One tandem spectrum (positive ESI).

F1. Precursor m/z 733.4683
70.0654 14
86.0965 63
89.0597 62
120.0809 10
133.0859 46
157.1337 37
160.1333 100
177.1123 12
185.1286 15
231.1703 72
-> By mass alone: 160.1333 C8H18NO2+, 157.1337 C8H17N2O+, 133.0859 C6H13O3+, 120.0809 C8H10N+, 89.0597 C4H9O2+, 86.0965 C5H12N+, 70.0654 C4H8N+. Formula: undetermined. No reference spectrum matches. RT = 2.9 min

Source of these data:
Species: Homo sapiens
Mass spectrometer: Q Exactive
Study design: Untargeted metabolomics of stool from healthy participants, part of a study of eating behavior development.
Extract: ethanol-water (9:1)
Clinical group: healthy
Material: stool
Method: C18 RP-UHPLC, Q Exactive, positive mode
Data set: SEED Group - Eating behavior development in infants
